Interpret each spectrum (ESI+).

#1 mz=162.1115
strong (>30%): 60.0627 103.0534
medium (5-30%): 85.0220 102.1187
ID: Best ion formula, uncertain: C7H16NO3+. A better scan would help confirm this. Some main peaks are unassigned, so the spectrum may be mixed. Retention time: 122 s.

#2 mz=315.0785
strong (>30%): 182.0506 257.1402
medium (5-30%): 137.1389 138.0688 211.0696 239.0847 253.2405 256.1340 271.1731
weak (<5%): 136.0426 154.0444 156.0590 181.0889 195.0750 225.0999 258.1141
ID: Best ion formula, uncertain: C10H16N2NaO8+. A better scan would help confirm this. Some main peaks are unassigned, so the spectrum may be mixed. Retention time: 124 s.

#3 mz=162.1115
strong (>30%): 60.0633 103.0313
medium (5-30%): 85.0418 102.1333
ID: Best ion formula, uncertain: C7H16NO3+. A better scan would help confirm this. Some main peaks are unassigned, so the spectrum may be mixed. Retention time: 124 s.

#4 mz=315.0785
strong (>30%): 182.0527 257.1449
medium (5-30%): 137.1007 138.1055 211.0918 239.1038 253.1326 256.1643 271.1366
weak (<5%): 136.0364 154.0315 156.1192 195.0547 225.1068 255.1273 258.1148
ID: Composition C10H16N2NaO8+; not identified further. A better scan would help confirm this. Some main peaks are unassigned, so the spectrum may be mixed. Retention time: 122 s.

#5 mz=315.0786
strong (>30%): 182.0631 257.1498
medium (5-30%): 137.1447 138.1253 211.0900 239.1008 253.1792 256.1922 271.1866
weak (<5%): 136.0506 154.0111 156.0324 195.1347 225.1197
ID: Best ion formula, uncertain: C10H16N2NaO8+. A better scan would help confirm this. Some main peaks are unassigned, so the spectrum may be mixed. Retention time: 126 s.

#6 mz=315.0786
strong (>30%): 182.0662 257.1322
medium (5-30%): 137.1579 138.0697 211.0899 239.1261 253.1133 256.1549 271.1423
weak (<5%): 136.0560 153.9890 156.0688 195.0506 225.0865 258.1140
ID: Best ion formula, uncertain: C10H16N2NaO8+. A better scan would help confirm this. Some main peaks are unassigned, so the spectrum may be mixed. Retention time: 126 s.

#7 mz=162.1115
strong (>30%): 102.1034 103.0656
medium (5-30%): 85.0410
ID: Best ion formula, uncertain: C7H16NO3+. A better scan would help confirm this. Some main peaks are unassigned, so the spectrum may be mixed. Retention time: 123 s.

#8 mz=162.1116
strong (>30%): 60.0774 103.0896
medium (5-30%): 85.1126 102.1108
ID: Best ion formula, uncertain: C7H16NO3+. A better scan would help confirm this. Some main peaks are unassigned, so the spectrum may be mixed. Retention time: 126 s.

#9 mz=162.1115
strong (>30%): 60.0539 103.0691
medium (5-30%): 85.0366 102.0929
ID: Best ion formula, uncertain: C7H16NO3+. A better scan would help confirm this. Some main peaks are unassigned, so the spectrum may be mixed. Retention time: 125 s.

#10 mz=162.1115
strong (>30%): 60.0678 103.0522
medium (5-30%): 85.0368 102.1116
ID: Best ion formula, uncertain: C7H16NO3+. A better scan would help confirm this. Some main peaks are unassigned, so the spectrum may be mixed. Retention time: 127 s.

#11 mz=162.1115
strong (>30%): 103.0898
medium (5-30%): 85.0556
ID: Best ion formula, uncertain: C7H16NO3+. A better scan would help confirm this. Some main peaks are unassigned, so the spectrum may be mixed. Retention time: 122 s.

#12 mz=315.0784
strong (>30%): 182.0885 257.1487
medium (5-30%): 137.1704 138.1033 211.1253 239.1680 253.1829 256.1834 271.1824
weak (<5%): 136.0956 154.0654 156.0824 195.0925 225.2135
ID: Best ion formula, uncertain: C10H16N2NaO8+. A better scan would help confirm this. Some main peaks are unassigned, so the spectrum may be mixed. Retention time: 122 s.

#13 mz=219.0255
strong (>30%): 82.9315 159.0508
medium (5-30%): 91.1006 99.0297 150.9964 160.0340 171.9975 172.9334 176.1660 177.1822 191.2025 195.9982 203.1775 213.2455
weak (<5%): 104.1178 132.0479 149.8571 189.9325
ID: Reads as inorganic or metal-containing ion. A better scan would help confirm this. Estimated probability 0.78. Retention time: 122 s.

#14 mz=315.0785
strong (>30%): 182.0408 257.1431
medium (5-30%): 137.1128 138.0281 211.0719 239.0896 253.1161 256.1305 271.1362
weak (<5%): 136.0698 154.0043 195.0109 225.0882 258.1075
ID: Best ion formula, uncertain: C10H16N2NaO8+. A better scan would help confirm this. Some main peaks are unassigned, so the spectrum may be mixed. Retention time: 125 s.

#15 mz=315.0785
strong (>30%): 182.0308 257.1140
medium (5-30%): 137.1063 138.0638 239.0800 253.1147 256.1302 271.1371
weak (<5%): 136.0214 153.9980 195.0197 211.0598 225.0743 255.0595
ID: Best ion formula, uncertain: C10H16N2NaO8+. A better scan would help confirm this. Some main peaks are unassigned, so the spectrum may be mixed. Retention time: 123 s.

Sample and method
Mass spectrometer: LTQ Orbitrap Velos (Thermo Scientific)
Sample: run type: pooled QC
Title: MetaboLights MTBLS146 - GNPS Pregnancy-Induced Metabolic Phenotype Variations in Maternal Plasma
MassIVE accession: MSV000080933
